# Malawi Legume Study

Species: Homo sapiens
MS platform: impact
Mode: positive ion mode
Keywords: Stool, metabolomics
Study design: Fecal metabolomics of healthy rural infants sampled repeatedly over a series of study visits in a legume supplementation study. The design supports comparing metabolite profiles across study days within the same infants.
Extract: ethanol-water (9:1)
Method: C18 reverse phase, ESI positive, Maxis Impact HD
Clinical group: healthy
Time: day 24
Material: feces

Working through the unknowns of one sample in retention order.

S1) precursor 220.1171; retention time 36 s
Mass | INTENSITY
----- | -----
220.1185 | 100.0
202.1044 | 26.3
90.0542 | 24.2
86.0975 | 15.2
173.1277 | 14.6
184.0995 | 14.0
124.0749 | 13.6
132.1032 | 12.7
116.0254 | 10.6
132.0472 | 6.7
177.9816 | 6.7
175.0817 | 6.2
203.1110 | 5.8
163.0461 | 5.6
Likely formula C9H17NO5 ([M+H]+, ion C9H18NO5+).

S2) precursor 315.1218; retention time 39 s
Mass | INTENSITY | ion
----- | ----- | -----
149.0591 | 100.0 | C9H9O2+
182.0486 | 16.2 | 
105.0318 | 4.5 | 
150.0632 | 4.4 | 
188.0328 | 1.9 | 
183.0533 | 1.8 | 
151.0679 | 1.8 | 
134.0418 | 1.6 | 
200.1374 | 1.2 | 
193.0792 | 1.1 | 
Likely formula C18H18O5 ([M+H]+, ion C18H19O5+). This scan alone may not settle the call.
Chance of each structure for C18H18O5 [M+H]+: Diethylene glycol dibenzoate, O=C(OCCOCCOC(=O)c1ccccc1)c1ccccc1 36%; none of these 64%

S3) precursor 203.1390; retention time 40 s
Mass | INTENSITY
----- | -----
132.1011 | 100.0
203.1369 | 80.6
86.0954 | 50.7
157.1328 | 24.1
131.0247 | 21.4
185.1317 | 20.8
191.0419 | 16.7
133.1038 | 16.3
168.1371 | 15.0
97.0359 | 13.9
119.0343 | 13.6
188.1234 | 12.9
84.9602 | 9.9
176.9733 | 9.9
Mass differences fit CH2O2 to 157.1328. Candidate ion formulas, none certain: C9H19N2O3+ (34% of fragment height). The first would be C9H18N2O3 as [M+H]+. Under C9H19N2O3+: assigned ions: 157.1328 C8H17N2O+, 132.1011 C6H14NO2+, 86.0954 C5H12N+. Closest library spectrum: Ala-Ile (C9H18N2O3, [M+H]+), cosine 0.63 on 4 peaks; too weak to name it.

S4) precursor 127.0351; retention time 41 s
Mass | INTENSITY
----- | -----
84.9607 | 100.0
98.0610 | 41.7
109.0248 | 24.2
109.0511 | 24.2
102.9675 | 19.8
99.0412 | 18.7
Mass differences fit H2O to 109.0248, CO to 99.0412. No formula scored well. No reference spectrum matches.

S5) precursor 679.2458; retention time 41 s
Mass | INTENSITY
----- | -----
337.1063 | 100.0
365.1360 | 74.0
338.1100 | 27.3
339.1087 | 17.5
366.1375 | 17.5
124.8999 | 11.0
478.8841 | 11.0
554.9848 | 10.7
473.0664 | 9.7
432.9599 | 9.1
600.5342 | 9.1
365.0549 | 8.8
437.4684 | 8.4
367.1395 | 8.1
Best ion formula, uncertain: C35H35N8O5S+.
Chance of each structure for C35H34N8O5S [M+H]+: [C-]#[N+]C(=Cc1cc2c(s1)-c1ccc(N(C)CCOC(=O)NCc3ccc(COc4nc(N)nc5nc[nH]c45)cc3)cc1C2(C)C)C(=O)OC 31%; COC(=O)C(C#N)=Cc1cc2c(s1)-c1ccc(N(C)CCOC(=O)NCc3ccc(COc4nc(N)nc5nc[nH]c45)cc3)cc1C2(C)C 11%; none of these 58%

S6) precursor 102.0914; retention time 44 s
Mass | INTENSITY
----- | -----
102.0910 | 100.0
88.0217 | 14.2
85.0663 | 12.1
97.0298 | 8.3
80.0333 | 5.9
Best ion formula, uncertain: C5H12NO+. This scan alone may not settle the call.

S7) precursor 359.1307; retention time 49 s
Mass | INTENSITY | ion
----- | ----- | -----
83.0852 | 100.0 | C6H11+
180.0675 | 17.7 | C6H14NO3S+
163.0756 | 12.4 | C10H11O2+
198.0825 | 5.3 | 
338.0704 | 2.0 | 
182.0669 | 1.9 | 
164.0820 | 1.7 | 
84.0874 | 1.6 | 
272.0484 | 1.6 | 
236.0278 | 1.5 | 
293.0362 | 1.5 | 
149.0589 | 1.3 | 
174.9760 | 1.3 | 
181.0654 | 1.1 | 
Best ion formula, uncertain: C12H27N2O6S2+. Another ion of the same compound would help confirm this.

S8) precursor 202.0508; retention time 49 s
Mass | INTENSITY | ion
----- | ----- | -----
122.0941 | 100.0 | C6H13NNa+ loss of SO3
140.1090 | 23.6 | 
119.9698 | 11.5 | 
137.9826 | 9.1 | 
197.0196 | 7.4 | 
180.1200 | 7.0 | 
156.1400 | 6.2 | 
171.9627 | 5.9 | 
127.0762 | 5.7 | 
177.0109 | 5.7 | 
128.0695 | 5.5 | 
130.0665 | 5.5 | 
140.0839 | 5.5 | 
183.1046 | 5.3 | 
[M+Na]+ of C6H13NO3S; best candidate, uncertain: Cyclamate, O=S(=O)(O)NC1CCCCC1. This scan alone may not settle the call.
Chance of each structure for C6H13NO3S [M+Na]+: Cyclamate, O=S(=O)(O)NC1CCCCC1 69%; none of these 31%

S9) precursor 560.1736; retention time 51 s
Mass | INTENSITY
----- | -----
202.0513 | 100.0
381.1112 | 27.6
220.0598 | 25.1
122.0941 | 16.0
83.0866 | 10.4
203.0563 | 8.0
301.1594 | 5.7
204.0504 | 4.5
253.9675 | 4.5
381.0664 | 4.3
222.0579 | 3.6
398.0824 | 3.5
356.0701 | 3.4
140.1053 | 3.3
By mass alone: 83.0866 C6H11+. Candidate ion formulas, none certain: C25H31NNaO12+ (94% of fragment height). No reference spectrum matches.

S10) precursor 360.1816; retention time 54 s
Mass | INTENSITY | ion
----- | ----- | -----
83.0854 | 100.0 | C6H11+
163.0737 | 56.5 | 
180.0695 | 25.3 | 
105.0336 | 11.5 | C7H5O+
163.0502 | 9.7 | 
199.0784 | 6.6 | 
181.0717 | 6.1 | 
198.0857 | 5.5 | 
164.0839 | 4.9 | 
309.1018 | 4.7 | 
338.0057 | 4.7 | 
292.0198 | 4.6 | 
153.9549 | 4.4 | 
338.0433 | 4.1 | 
Best ion formula, uncertain: C20H26NO5+.

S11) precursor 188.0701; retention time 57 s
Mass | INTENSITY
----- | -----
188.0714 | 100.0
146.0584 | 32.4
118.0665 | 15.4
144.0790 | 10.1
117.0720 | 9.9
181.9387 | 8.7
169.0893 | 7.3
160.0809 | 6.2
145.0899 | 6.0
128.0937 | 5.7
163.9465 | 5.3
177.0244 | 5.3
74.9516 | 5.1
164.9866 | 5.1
Best ion formula, uncertain: C11H10NO2+.

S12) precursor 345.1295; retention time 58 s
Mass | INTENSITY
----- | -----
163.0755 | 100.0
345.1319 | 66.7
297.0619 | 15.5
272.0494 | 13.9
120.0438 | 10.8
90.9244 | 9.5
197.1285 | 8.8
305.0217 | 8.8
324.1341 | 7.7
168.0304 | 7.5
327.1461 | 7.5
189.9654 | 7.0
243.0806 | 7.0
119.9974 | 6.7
Candidate ion formulas, none certain: C14H21N2O8+ (50% of fragment height). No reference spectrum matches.

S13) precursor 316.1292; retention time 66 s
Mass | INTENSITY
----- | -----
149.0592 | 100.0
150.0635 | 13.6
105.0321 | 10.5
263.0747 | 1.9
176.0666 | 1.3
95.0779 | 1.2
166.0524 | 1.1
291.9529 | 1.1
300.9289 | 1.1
Candidate ion formulas, none certain: C16H18N3O4+ (81% of fragment height). The first would be C16H17N3O4 as [M+H]+. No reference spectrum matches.

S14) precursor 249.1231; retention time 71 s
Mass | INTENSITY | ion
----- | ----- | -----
232.0975 | 100.0 | C13H14NO3+ loss of NH3
158.0979 | 54.6 | 
249.1212 | 48.7 | C13H17N2O3+ precursor
231.1142 | 47.4 | C13H15N2O2+ loss of H2O
172.0753 | 34.2 | C11H10NO+ loss of C2H7NO2
144.0797 | 28.2 | C10H10N+
168.0795 | 23.4 | 
159.0989 | 19.5 | 
105.0332 | 18.0 | C7H5O+
144.9846 | 12.0 | 
214.0876 | 12.0 | C13H12NO2+ loss of H2O + NH3
186.0930 | 11.7 | C12H12NO+ loss of CH5NO2
143.0763 | 10.2 | 
207.9615 | 9.6 | 
[M+H]+ of C13H16N2O3; best candidate, uncertain: 2-amino-3-[2-(2-hydroxyethyl)-1H-indol-3-yl]propanoic acid, NC(Cc1c(CCO)[nH]c2ccccc12)C(=O)O.
Chance of each structure for C13H16N2O3 [M+H]+: 2-amino-3-[2-(2-hydroxyethyl)-1H-indol-3-yl]propanoic acid, NC(Cc1c(CCO)[nH]c2ccccc12)C(=O)O 65%; NC(CC12COCC1Nc1ccccc12)C(=O)O 3%; none of these 32%

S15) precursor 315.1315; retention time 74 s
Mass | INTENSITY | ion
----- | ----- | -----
149.0590 | 100.0 | C9H9O2+
150.0636 | 13.3 | 
105.0327 | 10.4 | C7H5O+
151.0620 | 2.0 | 
149.1100 | 1.7 | 
81.0330 | 1.5 | 
231.9041 | 1.5 | 
148.0323 | 1.2 | 
185.0078 | 1.2 | 
304.0315 | 1.1 | 
237.0332 | 1.1 | 
128.0135 | 1.0 | 
141.0293 | 1.0 | 
Best ion formula, uncertain: C15H20N2NaO4+. Another ion of the same compound would help confirm this.

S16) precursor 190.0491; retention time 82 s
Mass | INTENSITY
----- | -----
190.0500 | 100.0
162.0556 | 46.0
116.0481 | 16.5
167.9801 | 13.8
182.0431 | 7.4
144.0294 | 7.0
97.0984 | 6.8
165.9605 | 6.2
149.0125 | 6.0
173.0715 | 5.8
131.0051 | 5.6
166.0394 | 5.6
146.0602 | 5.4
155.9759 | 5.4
Best ion formula, uncertain: C10H8NO3+.

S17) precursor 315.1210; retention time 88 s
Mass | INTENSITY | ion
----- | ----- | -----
149.0593 | 100.0 | C9H9O2+ (piece *CCOC(=O)c1ccccc1)
150.0634 | 15.4 | 
105.0331 | 14.7 | C7H5O+ benzoyl
221.0444 | 1.7 | 
106.0363 | 1.6 | 
84.9619 | 1.5 | 
177.0214 | 1.3 | 
253.0168 | 1.3 | 
149.1306 | 1.3 | 
185.0857 | 1.3 | 
197.1294 | 1.3 | 
255.1187 | 1.3 | 
203.0601 | 1.2 | 
207.9892 | 1.1 | 
[M+H]+ of C18H18O5, probably Diethylene glycol dibenzoate, O=C(OCCOCCOC(=O)c1ccccc1)c1ccccc1. This scan alone may not settle the call.
Chance of each structure for C18H18O5 [M+H]+: Diethylene glycol dibenzoate, O=C(OCCOCCOC(=O)c1ccccc1)c1ccccc1 75%; none of these 25%

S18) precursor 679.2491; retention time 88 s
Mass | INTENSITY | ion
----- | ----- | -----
365.1349 | 100.0 | 
337.1064 | 58.4 | 
366.1387 | 20.5 | 
380.9587 | 9.5 | 
337.0770 | 9.0 | 
338.1008 | 9.0 | 
180.0890 | 8.7 | C7H10N5O+
408.0688 | 8.7 | 
367.1375 | 8.5 | 
525.1069 | 8.2 | C25H17N8O4S+
527.3110 | 8.2 | 
447.3271 | 7.7 | 
614.9581 | 7.4 | 
472.8245 | 7.2 | 
Best ion formula, uncertain: C35H35N8O5S+. This scan alone may not settle the call.
Chance of each structure for C35H34N8O5S [M+H]+: [C-]#[N+]C(=Cc1cc2c(s1)-c1ccc(N(C)CCOC(=O)NCc3ccc(COc4nc(N)nc5nc[nH]c45)cc3)cc1C2(C)C)C(=O)OC 13%; COC(=O)C(C#N)=Cc1cc2c(s1)-c1ccc(N(C)CCOC(=O)NCc3ccc(COc4nc(N)nc5nc[nH]c45)cc3)cc1C2(C)C 8%; none of these 79%

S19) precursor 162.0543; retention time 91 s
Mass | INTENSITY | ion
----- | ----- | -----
162.0542 | 100.0 | C9H8NO2+ precursor
144.0432 | 16.3 | C9H6NO+ loss of H2O
105.0328 | 13.4 | C7H5O+ loss of C2H3NO
116.0470 | 7.4 | 
134.0585 | 7.3 | 
130.0359 | 3.4 | 
160.0433 | 3.0 | 
136.0721 | 2.6 | 
98.9720 | 2.5 | 
Likely formula C9H7NO2 ([M+H]+, ion C9H8NO2+). This scan alone may not settle the call.

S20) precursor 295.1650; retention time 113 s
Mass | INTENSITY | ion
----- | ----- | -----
136.0760 | 100.0 | C8H10NO+
295.1643 | 21.5 | C15H23N2O4+ precursor
137.0811 | 17.3 | 
91.0553 | 16.8 | C7H7+
129.0396 | 8.3 | 
130.0831 | 8.1 | 
199.1118 | 7.6 | C14H15O+ loss of CH8N2O3
92.0563 | 7.3 | 
264.2673 | 7.3 | 
86.0996 | 7.1 | 
191.0909 | 7.1 | 
215.0220 | 6.6 | 
119.0470 | 6.3 | 
150.9354 | 5.9 | 
Tentatively H-Tyr-Leu-OH, CC(C)CC(NC(=O)C(N)Cc1ccc(O)cc1)C(=O)O or a related isomer (C15H22N2O4, [M+H]+).
Chance of each structure for C15H22N2O4 [M+H]+: H-Tyr-Leu-OH, CC(C)CC(NC(=O)C(N)Cc1ccc(O)cc1)C(=O)O 20%; H-Tyr-Ile-OH, CCC(C)C(NC(=O)C(N)Cc1ccc(O)cc1)C(=O)O 4%; CCCCC(NC(=O)C(N)Cc1ccc(O)cc1)C(=O)O 3%; none of these 73%

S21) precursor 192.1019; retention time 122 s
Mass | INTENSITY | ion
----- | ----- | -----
192.1015 | 100.0 | C11H14NO2+ precursor
146.0594 | 32.4 | C9H8NO+ loss of C2H6O
150.0915 | 5.4 | C9H12NO+ loss of C2H2O
91.0536 | 3.3 | C7H7+
167.9571 | 2.9 | 
149.0843 | 2.5 | 
115.0707 | 2.5 | 
131.9732 | 2.1 | 
132.0461 | 2.0 | 
151.0936 | 2.0 | 
149.0146 | 1.9 | 
176.9865 | 1.8 | 
123.9672 | 1.6 | 
128.0478 | 1.4 | 
Composition C11H14NO2+; not identified further. This scan alone may not settle the call.

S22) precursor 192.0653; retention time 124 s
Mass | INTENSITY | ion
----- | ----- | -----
146.0591 | 100.0 | C9H8NO+ loss of CH2O2
192.0649 | 85.2 | C10H10NO3+ precursor
147.0629 | 7.2 | 
128.0515 | 6.8 | 
167.9771 | 2.9 | 
118.0645 | 2.6 | 
117.0540 | 2.1 | 
150.0544 | 1.5 | 
149.0807 | 1.4 | 
168.0573 | 1.4 | 
132.0458 | 1.3 | 
182.0244 | 1.3 | 
110.0230 | 1.2 | 
134.0649 | 1.1 | 
Likely formula C10H9NO3 ([M+H]+, ion C10H10NO3+). This scan alone may not settle the call.
Chance of each structure for C10H9NO3 [M+H]+: 5-hydroxyindole-3-acetic acid, O=C(O)Cc1c[nH]c2ccc(O)cc12 27%; none of these 73%

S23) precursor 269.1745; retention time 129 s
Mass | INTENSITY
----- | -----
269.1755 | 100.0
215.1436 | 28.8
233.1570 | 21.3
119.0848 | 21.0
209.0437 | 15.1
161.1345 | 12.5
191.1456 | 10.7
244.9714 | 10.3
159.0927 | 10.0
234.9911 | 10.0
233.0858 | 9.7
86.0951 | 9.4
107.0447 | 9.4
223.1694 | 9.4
Mass differences fit CH2O2 to 223.1694, 3 H2O to 215.1436. No formula scored well. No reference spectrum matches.

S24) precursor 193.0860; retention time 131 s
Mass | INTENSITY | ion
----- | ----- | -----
133.0640 | 100.0 | C9H9O+ loss of C2H4O2
175.0742 | 44.5 | C11H11O2+ loss of H2O
146.0613 | 34.4 | 
180.0496 | 24.2 | 
147.0810 | 20.8 | C10H11O+ loss of CH2O2
171.0468 | 14.8 | 
193.0857 | 14.7 | C11H13O3+ precursor
134.0605 | 12.7 | 
107.0487 | 11.3 | C7H7O+ loss of C4H6O2
174.0539 | 10.1 | 
131.0497 | 7.4 | C9H7O+ loss of C2H6O2
148.0914 | 5.3 | 
191.0162 | 5.0 | 
190.0137 | 4.6 | 
Likely formula C11H12O3 ([M+H]+, ion C11H13O3+).

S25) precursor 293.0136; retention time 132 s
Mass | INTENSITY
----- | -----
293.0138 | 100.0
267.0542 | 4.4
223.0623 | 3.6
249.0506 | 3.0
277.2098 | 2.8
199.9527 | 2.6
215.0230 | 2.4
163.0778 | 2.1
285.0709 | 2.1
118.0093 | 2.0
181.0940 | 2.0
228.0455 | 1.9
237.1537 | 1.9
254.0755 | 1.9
Best ion formula, uncertain: C9H10N4NaO2S2+. This scan alone may not settle the call.

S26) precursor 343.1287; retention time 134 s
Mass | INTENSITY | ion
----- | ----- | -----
343.1285 | 100.0 | C18H19N2O5+ precursor
163.0764 | 11.6 | C10H11O2+
213.0658 | 5.3 | C12H9N2O2+
325.1181 | 4.4 | C18H17N2O4+ loss of H2O
269.0535 | 3.3 | 
105.0304 | 2.8 | C2H5N2O3+
242.0732 | 1.3 | 
135.1151 | 1.3 | 
241.0631 | 1.3 | 
268.2658 | 1.3 | 
163.0229 | 1.2 | 
84.0451 | 1.2 | C4H6NO+
182.9817 | 1.1 | 
189.0552 | 1.1 | C11H9O3+
Best ion formula, uncertain: C18H19N2O5+.

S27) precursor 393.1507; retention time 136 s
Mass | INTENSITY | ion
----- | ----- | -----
393.1525 | 100.0 | C16H21N6O6+ precursor
216.0874 | 82.8 | 
300.1086 | 59.8 | C14H14N5O3+ loss of C2H7NO3
240.0874 | 42.6 | 
230.1072 | 13.2 | 
246.0953 | 12.7 | 
217.0932 | 12.0 | 
218.1024 | 11.0 | 
201.0652 | 10.8 | C11H9N2O2+
241.0900 | 10.1 | 
375.1460 | 9.8 | 
301.1148 | 8.3 | 
225.0660 | 7.4 | C13H9N2O2+
204.0881 | 5.5 | 
[M+H]+ of C16H20N6O6; best candidate, uncertain: COC(=O)NC(C(=O)OC)C(O)Cc1c(C)nc2n(C)c3nc[nH]c3c(=O)n12.
Chance of each structure for C16H20N6O6 [M+H]+: COC(=O)NC(C(=O)OC)C(O)Cc1c(C)nc2n(C)c3nc[nH]c3c(=O)n12 62%; COC(=O)NC(CC(O)c1c(C)nc2n(C)c3nc[nH]c3c(=O)n12)C(=O)OC (in silico) 3%; none of these 35%

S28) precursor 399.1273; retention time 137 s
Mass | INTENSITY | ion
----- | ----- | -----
399.1262 | 100.0 | C17H20N4NaO6+ precursor
224.9824 | 11.5 | 
226.1594 | 10.5 | C16H20N+
359.1390 | 10.5 | 
283.1650 | 10.2 | 
243.0519 | 9.9 | 
355.1129 | 9.6 | 
244.0922 | 8.9 | 
278.0526 | 8.9 | C13H9N3NaO3+
146.0591 | 8.6 | 
258.1533 | 8.6 | 
279.0888 | 8.6 | C15H11N4O2+
338.1073 | 8.6 | 
240.0076 | 8.3 | 
Composition C17H20N4NaO6+; not identified further. Class: Pteridines and derivatives. Another ion of the same compound would help confirm this.

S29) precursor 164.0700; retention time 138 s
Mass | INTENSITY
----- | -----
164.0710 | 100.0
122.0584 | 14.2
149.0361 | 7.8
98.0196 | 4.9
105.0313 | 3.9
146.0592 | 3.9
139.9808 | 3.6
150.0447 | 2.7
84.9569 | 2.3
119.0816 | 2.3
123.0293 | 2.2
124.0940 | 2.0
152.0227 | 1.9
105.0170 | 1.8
Best ion formula, uncertain: C9H10NO2+.
